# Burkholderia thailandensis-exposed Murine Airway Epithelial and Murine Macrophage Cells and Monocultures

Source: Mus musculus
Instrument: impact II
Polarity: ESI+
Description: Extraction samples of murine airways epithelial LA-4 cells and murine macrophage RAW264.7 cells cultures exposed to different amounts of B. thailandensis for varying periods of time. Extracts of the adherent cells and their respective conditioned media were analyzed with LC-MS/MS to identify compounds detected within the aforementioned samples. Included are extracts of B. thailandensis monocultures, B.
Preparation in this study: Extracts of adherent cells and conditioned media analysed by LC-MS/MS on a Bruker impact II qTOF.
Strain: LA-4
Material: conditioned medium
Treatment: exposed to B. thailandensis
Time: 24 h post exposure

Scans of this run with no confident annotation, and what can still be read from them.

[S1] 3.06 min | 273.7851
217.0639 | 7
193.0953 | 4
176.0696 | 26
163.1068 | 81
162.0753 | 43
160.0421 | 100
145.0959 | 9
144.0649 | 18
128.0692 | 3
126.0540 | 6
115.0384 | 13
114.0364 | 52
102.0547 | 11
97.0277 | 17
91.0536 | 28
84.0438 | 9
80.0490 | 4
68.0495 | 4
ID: Unassigned.

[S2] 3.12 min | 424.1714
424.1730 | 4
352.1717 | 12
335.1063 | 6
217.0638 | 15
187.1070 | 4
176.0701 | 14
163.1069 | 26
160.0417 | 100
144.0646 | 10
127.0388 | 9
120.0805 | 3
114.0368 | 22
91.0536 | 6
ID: Low-mass fragments fit 163.1069 C6H15N2O3+, 144.0646 C6H10NO3+, 127.0388 C6H7O3+, 91.0536 C7H7+.

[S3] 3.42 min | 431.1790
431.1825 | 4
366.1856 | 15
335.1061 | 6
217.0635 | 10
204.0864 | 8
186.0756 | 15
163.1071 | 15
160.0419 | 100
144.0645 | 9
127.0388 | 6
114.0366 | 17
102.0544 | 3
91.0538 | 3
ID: Low-mass fragments fit 163.1071 C6H15N2O3+, 144.0645 C6H10NO3+, 127.0388 C6H7O3+.

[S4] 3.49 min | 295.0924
295.0928 | 100 (precursor)
176.0560 | 66 (C7H6N5O+)
134.0344 | 6 (C6H4N3O+)
120.0436 | 33 (C7H6NO+)
81.0444 | 4 (C4H5N2+)
ID: Composition C14H11N6O2+; not identified further. Likely class: Pteridines and derivatives. (p = 0.97).
Ranked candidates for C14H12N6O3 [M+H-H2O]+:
  0.30 Pteroic acid, Nc1nc(O)c2nc(CNc3ccc(C(=O)O)cc3)cnc2n1
  0.70 something else

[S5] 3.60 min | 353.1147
353.1157 | 26 (precursor)
335.1051 | 8 (C16H19N2O4S+ loss of H2O)
310.1290 | 18
309.1259 | 100 (C15H21N2O3S+ loss of CO2)
263.1205 | 10 (C14H19N2OS+ loss of C2H2O4)
220.0419 | 4 (C11H10NO2S+)
217.0634 | 14 (C8H13N2O3S+)
202.0318 | 4
177.1015 | 10 (C10H13N2O+)
174.0575 | 64 (C7H12NO2S+)
164.0522 | 4 (C9H10NS+)
161.0446 | 6
160.0418 | 91 (C6H10NO2S+ (piece *C1NC(C(=O)O)C(C)(C)S1))
146.0628 | 6 (C6H12NOS+)
136.0750 | 12 (C8H10NO+ (piece *NC(=O)Cc1ccccc1))
129.0552 | 6
128.0522 | 83 (C6H10NS+)
114.0365 | 29 (C5H8NS+)
100.0387 | 21 (C4H6NO2+)
91.0537 | 34 (C7H7+ benzyl/tropylium)
87.0259 | 9 (C4H7S+)
70.0646 | 4
ID: [M+H]+ of C16H20N2O5S, probably Benzylpenicilloic acid, CC1(C)SC(C(NC(=O)Cc2ccccc2)C(=O)O)NC1C(=O)O. Likely class: Carboxylic acids and derivatives. (p = 0.70).
Ranked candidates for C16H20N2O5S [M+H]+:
  0.70 Benzylpenicilloic acid, CC1(C)SC(C(NC(=O)Cc2ccccc2)C(=O)O)NC1C(=O)O
  0.07 CC1(C)C(C(=O)O)N2C(=O)C(NC(=O)Cc3ccccc3)C2[SH]1O
  0.23 something else

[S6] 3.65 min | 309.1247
309.1257 | 100 (precursor)
263.1197 | 9 (C14H19N2OS+ loss of CH2O2)
177.1014 | 9 (C10H13N2O+)
174.0576 | 57 (C7H12NO2S+ (piece *CC1NC(C(=O)O)C(C)(C)S1))
146.0626 | 4 (C6H12NOS+)
136.0748 | 8 (C8H10NO+ (piece *NC(=O)Cc1ccccc1))
128.0521 | 72 (C6H10NS+)
113.0289 | 2
102.0363 | 2
100.0387 | 15 (C4H6NO2+)
95.0720 | 2
91.0537 | 26 (C7H7+ benzyl/tropylium)
ID: [M+H]+ of C15H20N2O3S, probably benzylpenilloic acid, CC1(C)SC(CNC(=O)Cc2ccccc2)NC1C(=O)O. Likely class: Carboxylic acids and derivatives. (p = 0.79).
Ranked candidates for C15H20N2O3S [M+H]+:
  0.79 benzylpenilloic acid, CC1(C)SC(CNC(=O)Cc2ccccc2)NC1C(=O)O
  0.21 something else

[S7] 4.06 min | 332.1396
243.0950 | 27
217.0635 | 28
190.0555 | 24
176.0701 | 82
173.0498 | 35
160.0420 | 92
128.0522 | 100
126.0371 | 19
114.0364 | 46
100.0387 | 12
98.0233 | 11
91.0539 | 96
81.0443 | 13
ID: Low-mass fragments fit 100.0387 C4H6NO2+, 98.0233 C4H4NO2+, 91.0539 C7H7+, 81.0443 C4H5N2+.

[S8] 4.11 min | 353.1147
353.1155 | 26 (precursor)
335.1050 | 8 (C16H19N2O4S+ loss of H2O)
310.1289 | 18
309.1257 | 100 (C15H21N2O3S+ loss of CO2)
263.1203 | 10 (C14H19N2OS+ loss of C2H2O4)
220.0420 | 4
217.0631 | 12 (C8H13N2O3S+)
177.1014 | 9 (C10H13N2O+)
175.0603 | 5
174.0573 | 59 (C7H12NO2S+)
164.0519 | 4
161.0446 | 6
160.0417 | 83 (C6H10NO2S+ (piece *C1NC(C(=O)O)C(C)(C)S1))
146.0624 | 5 (C6H12NOS+)
136.0748 | 11 (C8H10NO+ (piece *NC(=O)Cc1ccccc1))
129.0547 | 6
128.0520 | 73 (C6H10NS+)
114.0363 | 25 (C5H8NS+)
102.0366 | 3
100.0385 | 18 (C4H6NO2+)
91.0536 | 29 (C7H7+ benzyl/tropylium)
87.0256 | 8 (C4H7S+)
ID: [M+H]+ of C16H20N2O5S, probably Benzylpenicilloic acid, CC1(C)SC(C(NC(=O)Cc2ccccc2)C(=O)O)NC1C(=O)O. (p = 0.70).
Ranked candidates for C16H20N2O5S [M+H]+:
  0.70 Benzylpenicilloic acid, CC1(C)SC(C(NC(=O)Cc2ccccc2)C(=O)O)NC1C(=O)O
  0.07 CC1(C)C(C(=O)O)N2C(=O)C(NC(=O)Cc3ccccc3)C2[SH]1O
  0.23 something else

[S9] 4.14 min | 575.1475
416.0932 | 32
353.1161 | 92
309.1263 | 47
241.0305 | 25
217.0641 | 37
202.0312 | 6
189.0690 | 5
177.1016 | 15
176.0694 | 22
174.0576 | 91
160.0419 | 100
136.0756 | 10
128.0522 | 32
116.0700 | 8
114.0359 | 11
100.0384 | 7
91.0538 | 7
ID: Low-mass fragments fit 136.0756 C8H10NO+, 116.0700 C5H10NO2+, 100.0384 C4H6NO2+, 91.0538 C7H7+.

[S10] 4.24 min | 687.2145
353.1158 | 97
335.1058 | 31
309.1264 | 38
217.0641 | 13 (C16H9O+)
176.0698 | 32 (C10H10NO2+)
174.0576 | 49 (C7H12NO2S+)
160.0418 | 100 (C6H10NO2S+)
128.0517 | 14 (C6H10NS+)
ID: [M+H]+ of C32H38N4O9S2; a weak lead is CC1(C)SC(C(NC(=O)Cc2ccccc2)C(=O)N2C(C(NC(=O)Cc3ccccc3)C(=O)O)SC(C)(C)C2C(=O)O)NC1C(=O)O or something close to it. (p = 0.51).
Ranked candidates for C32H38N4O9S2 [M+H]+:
  0.41 CC1(C)SC(C(NC(=O)Cc2ccccc2)C(=O)N2C(C(NC(=O)Cc3ccccc3)C(=O)O)SC(C)(C)C2C(=O)O)NC1C(=O)O
  0.59 something else

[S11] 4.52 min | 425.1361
425.1387 | 18 (precursor)
217.0629 | 15
160.0421 | 100 (C6H10NO2S+)
114.0367 | 20 (C5H8NS+)
70.0646 | 4 (C4H8N+)
ID: [M+H]+ of C19H24N2O7S; a weak lead is Furbucillin, CC(C)CC(OC(=O)c1ccco1)C(=O)NC1C(=O)N2C1SC(C)(C)C2C(=O)O or something close to it. (p = 0.52).
Ranked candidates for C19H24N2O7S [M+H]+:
  0.40 Furbucillin, CC(C)CC(OC(=O)c1ccco1)C(=O)NC1C(=O)N2C1SC(C)(C)C2C(=O)O
  0.60 something else

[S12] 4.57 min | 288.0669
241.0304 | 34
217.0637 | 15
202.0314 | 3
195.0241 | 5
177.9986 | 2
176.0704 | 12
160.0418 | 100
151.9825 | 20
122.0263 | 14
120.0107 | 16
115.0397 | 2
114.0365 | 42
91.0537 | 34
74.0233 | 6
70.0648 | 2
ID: Low-mass fragments fit 91.0537 C7H7+, 74.0233 C2H4NO2+. Candidate ion formulas, none certain: C15H14NO3S+, score 0.30.

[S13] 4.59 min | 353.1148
353.1156 | 30 (precursor)
335.1051 | 10 (C16H19N2O4S+ loss of H2O)
310.1287 | 20
309.1261 | 100 (C15H21N2O3S+ loss of CO2)
263.1202 | 10 (C14H19N2OS+ loss of C2H2O4)
220.0419 | 4
217.0632 | 13 (C8H13N2O3S+)
202.0312 | 4
177.1012 | 9 (C10H13N2O+)
175.0605 | 5
174.0573 | 62 (C7H12NO2S+)
164.0520 | 4 (C9H10NS+)
161.0446 | 7
160.0418 | 88 (C6H10NO2S+)
146.0626 | 5 (C6H12NOS+)
136.0749 | 12 (C8H10NO+)
129.0550 | 6
128.0521 | 72 (C6H10NS+)
114.0364 | 27 (C5H8NS+)
100.0387 | 18 (C4H6NO2+)
91.0536 | 30 (C7H7+)
87.0257 | 8 (C4H7S+)
ID: [M+H]+ of C16H20N2O5S; best candidate, uncertain: Benzylpenicilloic acid, CC1(C)SC(C(NC(=O)Cc2ccccc2)C(=O)O)NC1C(=O)O. (p = 0.70).
Ranked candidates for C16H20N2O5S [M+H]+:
  0.70 Benzylpenicilloic acid, CC1(C)SC(C(NC(=O)Cc2ccccc2)C(=O)O)NC1C(=O)O
  0.07 CC1(C)C(C(=O)O)N2C(=O)C(NC(=O)Cc3ccccc3)C2[SH]1O
  0.23 something else

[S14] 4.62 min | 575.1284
575.1285 | 66 (precursor)
416.0935 | 100
335.1050 | 12
295.0742 | 6
241.0302 | 63
220.0421 | 26 (C11H10NO2S+)
217.0634 | 56
202.0318 | 9 (C11H8NOS+)
179.0482 | 6
176.0698 | 36 (C10H10NO2+)
171.0568 | 3
160.0417 | 57 (C6H10NO2S+)
151.9828 | 47 (C3H6NO2S2+)
122.0265 | 29 (C3H8NO2S+)
120.0110 | 14 (C3H6NO2S+)
114.0365 | 8 (C5H8NS+)
91.0539 | 9 (C7H7+)
70.0648 | 7 (C4H8N+)
ID: Likely CC1(C)SC(C(NC(=O)Cc2ccccc2)C(=O)NC(CSSCC(N)C(=O)O)C(=O)O)NC1C(=O)O or a close isomer (C22H30N4O8S3, [M+H]+). Likely class: Carboxylic acids and derivatives. (p = 0.78).
Ranked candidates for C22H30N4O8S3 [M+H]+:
  0.78 CC1(C)SC(C(NC(=O)Cc2ccccc2)C(=O)NC(CSSCC(N)C(=O)O)C(=O)O)NC1C(=O)O
  0.22 something else

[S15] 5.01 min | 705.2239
354.1190 | 22
353.1166 | 100
335.1063 | 4
310.1297 | 8
309.1264 | 50
263.1210 | 10
217.0637 | 9
177.1016 | 9 (C10H13N2O+)
175.0608 | 4
174.0577 | 41 (C7H12NO2S+)
161.0449 | 3
160.0420 | 43 (C6H10NO2S+)
136.0752 | 5 (C8H10NO+)
128.0523 | 11 (C6H10NS+)
114.0367 | 2
ID: Best ion formula, uncertain: C32H41N4O10S2+. Likely class: Carboxylic acids and derivatives. (p = 0.81)

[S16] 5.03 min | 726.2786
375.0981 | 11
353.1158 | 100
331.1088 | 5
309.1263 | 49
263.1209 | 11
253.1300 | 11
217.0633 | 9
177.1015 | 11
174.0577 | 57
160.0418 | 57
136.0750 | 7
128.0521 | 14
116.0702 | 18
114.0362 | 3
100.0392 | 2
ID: Low-mass fragments fit 136.0750 C8H10NO+, 116.0702 C5H10NO2+.

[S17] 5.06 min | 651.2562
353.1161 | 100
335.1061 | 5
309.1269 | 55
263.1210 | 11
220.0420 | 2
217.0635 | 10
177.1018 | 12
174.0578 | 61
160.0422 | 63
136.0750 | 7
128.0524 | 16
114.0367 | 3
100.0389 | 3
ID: Low-mass fragments fit 136.0750 C8H10NO+. Candidate ion formulas, none certain: C31H43N2O11S+, score 0.24.

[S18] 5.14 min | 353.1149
353.1157 | 28 (precursor)
335.1052 | 9 (C16H19N2O4S+ loss of H2O)
310.1288 | 19
309.1260 | 100 (C15H21N2O3S+ loss of CO2)
263.1204 | 10 (C14H19N2OS+ loss of C2H2O4)
220.0425 | 4 (C11H10NO2S+)
217.0634 | 13 (C8H13N2O3S+)
202.0314 | 4
177.1014 | 9 (C10H13N2O+)
175.0606 | 5
174.0575 | 60 (C7H12NO2S+)
164.0521 | 4 (C9H10NS+)
161.0446 | 6
160.0419 | 87 (C6H10NO2S+)
146.0626 | 5 (C6H12NOS+)
136.0749 | 11 (C8H10NO+)
129.0552 | 6
128.0523 | 73 (C6H10NS+)
114.0366 | 26 (C5H8NS+)
100.0388 | 18 (C4H6NO2+)
91.0537 | 30 (C7H7+)
87.0258 | 8 (C4H7S+)
ID: [M+H]+ of C16H20N2O5S; best candidate, uncertain: Benzylpenicilloic acid, CC1(C)SC(C(NC(=O)Cc2ccccc2)C(=O)O)NC1C(=O)O. Likely class: Carboxylic acids and derivatives. (p = 0.70).
Ranked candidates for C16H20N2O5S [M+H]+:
  0.70 Benzylpenicilloic acid, CC1(C)SC(C(NC(=O)Cc2ccccc2)C(=O)O)NC1C(=O)O
  0.07 CC1(C)C(C(=O)O)N2C(=O)C(NC(=O)Cc3ccccc3)C2[SH]1O
  0.23 something else

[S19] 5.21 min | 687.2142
357.0868 | 8
353.1154 | 100
335.1054 | 12
309.1259 | 38
263.1205 | 8 (C14H19N2OS+)
217.0631 | 8
189.0680 | 2
177.1013 | 7 (C10H13N2O+)
176.0694 | 35 (C10H10NO2+)
174.0573 | 42 (C7H12NO2S+)
160.0417 | 90 (C6H10NO2S+)
136.0749 | 4 (C8H10NO+)
128.0520 | 12 (C6H10NS+)
114.0366 | 4
ID: [M+H]+ of C32H38N4O9S2; a weak lead is CC1(C)SC(C(NC(=O)Cc2ccccc2)C(=O)N2C(C(NC(=O)Cc3ccccc3)C(=O)O)SC(C)(C)C2C(=O)O)NC1C(=O)O or something close to it. (p = 0.51).
Ranked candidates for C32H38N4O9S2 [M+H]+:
  0.41 CC1(C)SC(C(NC(=O)Cc2ccccc2)C(=O)N2C(C(NC(=O)Cc3ccccc3)C(=O)O)SC(C)(C)C2C(=O)O)NC1C(=O)O
  0.59 something else

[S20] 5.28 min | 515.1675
515.1682 | 41 (precursor)
497.1573 | 27 (C22H29N2O9S+ loss of H2O)
479.1454 | 7 (C22H27N2O8S+ loss of 2 H2O)
338.1225 | 12 (C16H20NO7+)
335.1054 | 36
301.1173 | 7 (C16H17N2O4+)
220.0420 | 42 (C11H10NO2S+)
217.0629 | 66
176.0696 | 17 (C10H10NO2+)
160.0419 | 100 (C6H10NO2S+)
139.0849 | 5 (C7H11N2O+)
127.0401 | 17 (C9H5N+•)
106.9981 | 16
91.0536 | 23 (C7H7+)
70.0643 | 7 (C4H8N+)
ID: Best ion formula, uncertain: C22H31N2O10S+. (p = 0.64)

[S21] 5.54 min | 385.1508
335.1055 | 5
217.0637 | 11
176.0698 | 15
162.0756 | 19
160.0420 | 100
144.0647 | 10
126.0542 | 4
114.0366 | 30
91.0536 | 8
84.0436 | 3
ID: Low-mass fragments fit 144.0647 C6H10NO3+, 91.0536 C7H7+. Candidate ion formulas, none certain: C17H26N2O6P+, score 0.37.

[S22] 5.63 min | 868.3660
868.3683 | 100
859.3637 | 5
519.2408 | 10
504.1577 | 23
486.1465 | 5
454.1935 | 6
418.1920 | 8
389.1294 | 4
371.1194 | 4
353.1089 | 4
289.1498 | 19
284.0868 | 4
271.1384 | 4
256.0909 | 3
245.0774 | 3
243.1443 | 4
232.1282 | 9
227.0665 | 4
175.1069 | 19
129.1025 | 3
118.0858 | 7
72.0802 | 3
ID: Low-mass fragments fit 118.0858 C5H12NO2+, 72.0802 C4H10N+.
